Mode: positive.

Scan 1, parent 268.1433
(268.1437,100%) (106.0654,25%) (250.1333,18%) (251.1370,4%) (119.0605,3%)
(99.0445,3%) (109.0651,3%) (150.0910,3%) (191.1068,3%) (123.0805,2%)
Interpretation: Precursor loses H2O to 250.1333. By mass alone: 123.0805 C8H11O+, 119.0605 C7H7N2+, 109.0651 C7H9O+, 106.0654 C7H8N+. Formula candidates: C16H18N3O+ (74% of fragment height). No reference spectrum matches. RT = 131 s

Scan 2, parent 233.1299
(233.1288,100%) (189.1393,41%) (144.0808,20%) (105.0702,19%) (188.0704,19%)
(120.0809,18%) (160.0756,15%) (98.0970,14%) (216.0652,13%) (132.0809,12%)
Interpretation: Precursor loses CO2 to 189.1393. By mass alone: 144.0808 C10H10N+, 132.0809 C9H10N+, 120.0809 C8H10N+, 105.0702 C8H9+, 98.0970 C6H12N+. Often a marker: 120.0809 (phenylalanine immonium); isomers are possible. No confident formula. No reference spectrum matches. RT = 126 s

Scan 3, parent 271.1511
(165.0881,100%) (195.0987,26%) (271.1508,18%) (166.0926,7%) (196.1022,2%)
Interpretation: Formula candidates: C12H24NaO5+ (77% of fragment height). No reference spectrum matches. RT = 143 s

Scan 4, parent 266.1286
(266.1283,100%) [precursor] (195.0914,28%) [C13H11N2+ (C3H5NO lost)] (196.0948,5%) (209.1165,2%) (99.0444,1%)
(178.0624,1%) (249.1480,1%) (167.1065,1%) (109.0650,1%) (231.1376,1%)
Interpretation: C16H16N3O+; most likely C16H15N3O as [M+H]+. No structure assigned. Confidence 0.83. RT = 124 s

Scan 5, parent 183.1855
(183.1854,100%) [precursor] (101.1077,20%) [C5H13N2+ (C6H10 lost)] (99.0444,1%) (102.1108,1%) (107.0494,1%)
(83.0860,1%) [C6H11+] (123.0804,1%) (125.0597,1%) (121.1013,1%) (128.0232,1%)
Interpretation: Best ion formula, uncertain: C11H23N2+. A better scan would help confirm this. Confidence 0.76. RT = 131 s

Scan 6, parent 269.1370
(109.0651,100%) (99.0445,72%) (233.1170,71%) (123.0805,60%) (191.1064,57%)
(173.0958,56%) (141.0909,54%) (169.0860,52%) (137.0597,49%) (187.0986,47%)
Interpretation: Precursor loses 2 H2O to 233.1170. By mass alone: 141.0909 C8H13O2+, 123.0805 C8H11O+, 109.0651 C7H9O+, 99.0445 C5H7O2+. Formula candidates: C14H21O5+ (86% of fragment height). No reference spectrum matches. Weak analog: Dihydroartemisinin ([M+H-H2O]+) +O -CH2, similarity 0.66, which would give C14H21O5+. RT = 127 s

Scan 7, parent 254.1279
(254.1280,100%) [precursor] (195.1221,88%) (119.0605,86%) [C7H7N2+] (195.0914,86%) [C13H11N2+ (C2H5NO lost)] (212.1180,65%) [C13H14N3+ (C2H2O lost)]
(89.0602,63%) (161.0708,36%) [C9H9N2O+ (C6H7N lost)] (133.0859,34%) (94.0655,30%) [C6H8N+] (99.0444,23%)
Interpretation: Best ion formula, uncertain: C15H16N3O+. Confidence 0.72. RT = 137 s

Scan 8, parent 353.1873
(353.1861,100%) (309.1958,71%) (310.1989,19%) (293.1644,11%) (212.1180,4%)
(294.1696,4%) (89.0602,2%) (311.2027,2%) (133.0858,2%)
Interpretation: Formula candidates: C21H25N2O3+ (61% of fragment height). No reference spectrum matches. RT = 133 s

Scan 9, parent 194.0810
(176.0704,100%) [C10H10NO2+ (H2O lost)] (94.0655,38%) [C6H8N+] (148.0755,15%) [C9H10NO+ (CH2O2 lost)] (177.0737,13%) (101.0236,12%) [C4H5O3+ (C6H7N lost)]
(89.0602,7%) [C4H9O2+] (120.0445,6%) [C7H6NO+ (C3H6O2 lost)] (135.0803,4%) [C9H11O+ (CHNO2 lost)] (110.0603,4%) (107.0858,4%)
Interpretation: [M+H]+ of C10H11NO3; best candidate, uncertain: 4-Anilino-4-oxobutanoic acid, O=C(O)CCC(=O)Nc1ccccc1. Confidence 0.68. RT = 139 s.
Structure candidates for C10H11NO3 [M+H]+, most likely first: 4-Anilino-4-oxobutanoic acid, O=C(O)CCC(=O)Nc1ccccc1, p=68%; 4-(azepin-1-yl)-4-oxobutanoic acid, O=C(O)CCC(=O)N1C=CC=CC=C1, p=10%; something else, p=22%

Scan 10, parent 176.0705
(176.0705,100%) [precursor] (148.0755,34%) [C9H10NO+ (CO lost)] (120.0445,21%) [C7H6NO+ (C3H4O lost)] (94.0655,13%) [C6H8N+ (C4H2O2 lost)] (131.0872,6%)
(146.0618,5%) (134.0598,5%) [C8H8NO+ (C2H2O lost)] (149.0790,4%) (105.0702,4%) [C8H9+ (C2HNO2 lost)] (120.0810,4%) [C8H10N+ (C2O2 lost)]
Interpretation: The ion is C10H10NO2+. Confidence 1.00. RT = 138 s.
Structure candidates for C10H11NO3 [M+H-H2O]+, most likely first: 4-Anilino-4-oxobutanoic acid, O=C(O)CCC(=O)Nc1ccccc1, p=30%; something else, p=70%

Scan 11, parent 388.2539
(89.0602,100%) [C4H9O2+ (piece *CCOCCO)] (133.0859,73%) [C6H13O3+ (piece *CCOCCOCCO)] (371.2275,26%) [C16H35O9+ (NH3 lost)] (177.1120,21%) [C8H17O4+ (piece *CCOCCOCCOCCO)] (95.0859,7%) [C7H11+]
(372.2319,6%) (87.0445,6%) [C4H7O2+] (89.0238,6%) [C3H5O3+] (90.0633,5%) (134.0893,5%)
Interpretation: [M+NH4]+ of C16H34O9, probably Octaethylene glycol, OCCOCCOCCOCCOCCOCCOCCOCCO. Confidence 0.87. RT = 125 s.
Structure candidates for C16H34O9 [M+NH4]+, most likely first: Octaethylene glycol, OCCOCCOCCOCCOCCOCCOCCOCCO, p=87%; something else, p=13%

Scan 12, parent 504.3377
(89.0602,100%) [C4H9O2+] (133.0859,90%) [C6H13O3+] (177.1120,32%) [C8H17O4+] (459.2792,28%) [C20H43O11+ (C2H7N lost)] (504.3389,15%) [precursor]
(460.2813,11%) (87.0446,10%) [C4H7O2+] (181.0495,8%) [C9H9O4+] (211.0963,8%) [C11H15O4+] (134.0909,6%)
Interpretation: [M+NH4]+ of C22H46O11; best candidate, uncertain: CCOCCOCCOCCOCCOCCOCCOCCOCCOCCOCCO. Class: Organooxygen compounds. Confidence 0.63. RT = 137 s.
Structure candidates for C22H46O11 [M+NH4]+, most likely first: CCOCCOCCOCCOCCOCCOCCOCCOCCOCCOCCO, p=63%; OCCOCCOCCOCCOCCCCOCCOCCOCCOCCOCCO, p=3%; something else, p=34%

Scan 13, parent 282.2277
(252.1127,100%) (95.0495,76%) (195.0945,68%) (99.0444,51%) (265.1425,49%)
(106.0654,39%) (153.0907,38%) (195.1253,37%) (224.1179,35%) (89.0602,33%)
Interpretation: No confident formula. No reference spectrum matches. RT = 139 s

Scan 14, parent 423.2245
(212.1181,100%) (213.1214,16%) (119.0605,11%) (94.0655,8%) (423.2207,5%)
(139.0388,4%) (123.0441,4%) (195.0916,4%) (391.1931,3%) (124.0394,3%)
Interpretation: Possibly a dimer of the ion at 212.1181. By mass alone: 119.0605 C7H7N2+, 94.0655 C6H8N+. Formula candidates: C23H32N2NaO4+ (87% of fragment height). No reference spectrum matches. RT = 129 s

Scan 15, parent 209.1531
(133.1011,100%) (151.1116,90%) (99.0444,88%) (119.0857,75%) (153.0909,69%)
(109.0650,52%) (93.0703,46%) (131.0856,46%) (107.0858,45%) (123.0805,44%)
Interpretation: Precursor loses C4H8 to 153.0909. By mass alone: 151.1116 C10H15O+, 133.1011 C10H13+, 123.0805 C8H11O+, 119.0857 C9H11+, 109.0650 C7H9O+, 107.0858 C8H11+, 99.0444 C5H7O2+, 93.0703 C7H9+. No confident formula. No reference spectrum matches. RT = 130 s

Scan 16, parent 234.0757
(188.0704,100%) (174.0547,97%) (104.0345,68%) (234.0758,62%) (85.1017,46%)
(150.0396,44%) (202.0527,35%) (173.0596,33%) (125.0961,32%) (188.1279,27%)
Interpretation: C12H12NO4+; most likely C12H11NO4 as [M+H]+. No structure assigned. RT = 140 s

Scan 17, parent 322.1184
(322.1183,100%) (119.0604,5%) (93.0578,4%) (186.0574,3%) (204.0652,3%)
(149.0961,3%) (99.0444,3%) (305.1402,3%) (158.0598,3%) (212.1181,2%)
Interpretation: By mass alone: 149.0961 C10H13O+, 119.0604 C7H7N2+, 99.0444 C5H7O2+. No confident formula. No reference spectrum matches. RT = 135 s

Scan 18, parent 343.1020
(181.0493,100%) [C9H9O4+] (182.0527,12%) (87.0445,10%) [C4H7O2+] (89.0602,10%) [C4H9O2+] (133.0859,8%) [C6H13O3+]
(81.0340,7%) [C5H5O+] (140.0467,7%) (325.0919,7%) [C15H17O8+ (H2O lost)] (163.0751,5%) [C10H11O2+] (85.0289,5%) [C4H5O2+]
Interpretation: Tentatively COc1cc(C(=O)OCC2OC(O)C(O)C(O)C2O)cc(OC)c1O or a related isomer (C15H20O10, [M+H-H2O]+). Confidence 0.51. RT = 126 s.
Structure candidates for C15H20O10 [M+H-H2O]+, most likely first: COc1cc(C(=O)OCC2OC(O)C(O)C(O)C2O)cc(OC)c1O, p=38%; Benzoic acid + 1O, 2MeO, O-Hex, COc1cc(C(=O)OC2OC(CO)C(O)C(O)C2O)cc(OC)c1O, p=9%; something else, p=53%

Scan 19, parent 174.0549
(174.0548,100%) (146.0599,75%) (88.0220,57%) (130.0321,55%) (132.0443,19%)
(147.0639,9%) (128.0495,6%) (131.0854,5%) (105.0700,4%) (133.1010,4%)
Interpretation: C10H8NO2+; most likely C10H7NO2 as [M+H]+. No structure assigned. RT = 124 s

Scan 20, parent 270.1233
(270.1233,100%) [precursor] (195.0907,69%) [C13H11N2+ (C2H5NO2 lost)] (165.0882,51%) (131.0603,16%) [C8H7N2+] (196.0947,13%)
(99.0444,13%) [C5H7O2+] (235.1325,12%) (177.0657,11%) [C9H9N2O2+ (C6H7N lost)] (125.0961,10%) (135.0803,10%) [C9H11O+]
Interpretation: C15H16N3O2+; most likely C15H15N3O2 as [M+H]+. No structure assigned. Confidence 0.79. RT = 140 s.
Structure candidates for C15H15N3O2 [M+H]+, most likely first: 2-(dianilinomethylideneamino)acetic acid, O=C(O)CN=C(Nc1ccccc1)Nc1ccccc1, p=11%; something else, p=89%

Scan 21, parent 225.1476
(100.1124,100%) (99.0445,93%) [C5H7O2+] (123.0806,87%) [C8H11O+] (127.0754,68%) [C7H11O2+ (C6H10O lost)] (207.1378,57%) [C13H19O2+ (H2O lost)]
(133.1012,42%) [C10H13+ (C3H8O3 lost)] (151.1117,42%) [C10H15O+ (C3H6O2 lost)] (149.0961,40%) [C10H13O+ (C3H8O2 lost)] (121.1014,37%) [C9H13+] (107.0858,37%) [C8H11+]
Interpretation: C13H21O3+; most likely C13H20O3 as [M+H]+. No structure assigned. Confidence 0.85. RT = 133 s

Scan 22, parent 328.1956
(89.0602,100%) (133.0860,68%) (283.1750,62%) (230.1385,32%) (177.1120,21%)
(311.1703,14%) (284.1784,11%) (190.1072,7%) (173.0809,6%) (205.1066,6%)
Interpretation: Precursor loses NH3 to 311.1703, CH3NO to 283.1750. By mass alone: 133.0860 C6H13O3+, 89.0602 C4H9O2+. Often a marker: 133.0860 (polyethylene glycol unit), 89.0602 (polyethylene glycol unit); isomers are possible. Formula candidates: C13H30NO8+ (79% of fragment height). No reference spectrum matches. RT = 122 s

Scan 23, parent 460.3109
(89.0602,100%) [C4H9O2+] (133.0860,84%) [C6H13O3+] (265.1429,56%) (212.1180,55%) (87.0446,39%) [C4H7O2+]
(415.2531,36%) [C18H39O10+ (C2H7N lost)] (177.1119,32%) [C8H17O4+] (213.1220,16%) (149.0599,13%) [C9H9O2+] (460.3105,13%) [precursor]
Interpretation: C20H46NO10+; most likely C20H42O10 as [M+NH4]+. No structure assigned. Confidence 0.82. RT = 132 s.
Structure candidates for C20H42O10 [M+NH4]+, most likely first: PEG-10EO, CCOCCOCCOCCOCCOCCOCCOCCOCCOCCO, p=16%; CCC(O)COCCOCCOCCOCCOCCOCCOCCOCCO, p=6%; something else, p=78%

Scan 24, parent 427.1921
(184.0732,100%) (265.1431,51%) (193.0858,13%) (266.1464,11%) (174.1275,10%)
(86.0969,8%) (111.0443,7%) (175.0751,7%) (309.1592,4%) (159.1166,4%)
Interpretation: By mass alone: 174.1275 C12H16N+, 111.0443 C6H7O2+, 86.0969 C5H12N+. No confident formula. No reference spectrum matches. RT = 131 s

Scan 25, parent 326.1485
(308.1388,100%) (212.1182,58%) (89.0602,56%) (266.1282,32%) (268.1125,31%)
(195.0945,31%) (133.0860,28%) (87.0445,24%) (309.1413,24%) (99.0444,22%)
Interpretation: Precursor loses H2O to 308.1388, C2H4O2 to 266.1282. By mass alone: 133.0860 C6H13O3+, 99.0444 C5H7O2+, 89.0602 C4H9O2+, 87.0445 C4H7O2+. Often a marker: 133.0860 (polyethylene glycol unit), 89.0602 (polyethylene glycol unit); isomers are possible. No confident formula. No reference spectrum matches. RT = 133 s

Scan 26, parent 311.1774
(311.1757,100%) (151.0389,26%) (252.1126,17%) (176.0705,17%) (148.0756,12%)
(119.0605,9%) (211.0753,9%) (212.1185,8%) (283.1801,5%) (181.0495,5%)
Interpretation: By mass alone: 119.0605 C7H7N2+. No confident formula. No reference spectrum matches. RT = 127 s

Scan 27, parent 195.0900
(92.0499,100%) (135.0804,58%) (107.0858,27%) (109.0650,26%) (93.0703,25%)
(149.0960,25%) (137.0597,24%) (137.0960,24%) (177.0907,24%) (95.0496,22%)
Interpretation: By mass alone: 149.0960 C10H13O+, 137.0960 C9H13O+, 135.0804 C9H11O+, 93.0703 C7H9+, 92.0499 C6H6N+. No confident formula. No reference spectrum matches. RT = 128 s

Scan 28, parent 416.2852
(89.0602,100%) [C4H9O2+] (133.0859,89%) [C6H13O3+] (371.2271,64%) [C16H35O9+ (C2H7N lost)] (177.1120,36%) [C8H17O4+] (372.2313,15%)
(416.2853,14%) [precursor] (134.0893,6%) (90.0635,5%) (283.1750,5%) [C12H27O7+] (87.0444,5%) [C4H7O2+]
Interpretation: C18H42NO9+; most likely C18H38O9 as [M+NH4]+. No structure assigned. Class: Organooxygen compounds. Confidence 0.84. RT = 123 s.
Structure candidates for C18H38O9 [M+NH4]+, most likely first: 3,6,9,12,15,18,21,24-octaoxahexacosan-1-ol, CCOCCOCCOCCOCCOCCOCCOCCOCCO, p=41%; something else, p=59%

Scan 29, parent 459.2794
(89.0602,100%) [C4H9O2+ (piece *CCOCCO)] (133.0859,60%) [C6H13O3+ (piece *CCOCCOCCO)] (177.1121,14%) [C8H17O4+ (piece *CCOCCOCCOCCO)] (87.0446,10%) [C4H7O2+] (90.0644,6%)
(134.0908,5%) (103.0395,3%) (131.0703,3%) (212.1180,3%) (174.1277,2%)
Interpretation: [M+H]+ of C20H42O11, probably decaethylene glycol, OCCOCCOCCOCCOCCOCCOCCOCCOCCOCCO. Confidence 0.72. RT = 137 s.
Structure candidates for C20H42O11 [M+H]+, most likely first: decaethylene glycol, OCCOCCOCCOCCOCCOCCOCCOCCOCCOCCO, p=72%; something else, p=28%

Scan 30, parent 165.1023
(165.1021,100%) [precursor] (149.0959,26%) (107.0857,24%) [C8H11+ (CH2N2O lost)] (109.0650,12%) [C7H9O+ (C2H4N2 lost)] (84.9602,11%)
(121.1012,8%) (120.0445,7%) [C7H6NO+ (C2H7N lost)] (123.0805,5%) [C8H11O+ (CH2N2 lost)] (93.0703,5%) [C7H9+ (C2H4N2O lost)] (81.0704,5%) [C6H9+ (C3H4N2O lost)]
Interpretation: C9H13N2O+; most likely C9H12N2O as [M+H]+. No structure assigned. Confidence 0.78. RT = 140 s.
Structure candidates for C9H12N2O [M+H]+, most likely first: Fenuron, CN(C)C(=O)Nc1ccccc1, p=14%; something else, p=86%

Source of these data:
Source given for the study: Bike
Acquired on: Q Exactive
Preparation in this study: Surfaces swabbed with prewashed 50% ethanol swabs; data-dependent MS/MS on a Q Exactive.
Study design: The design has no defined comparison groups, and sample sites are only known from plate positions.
Sample metadata: material: swab of bike, helmet or lock surface; extract: 50% ethanol swab; setting: bike and helmet surfaces
Project: Wide MS Course Human Habitat Group 1
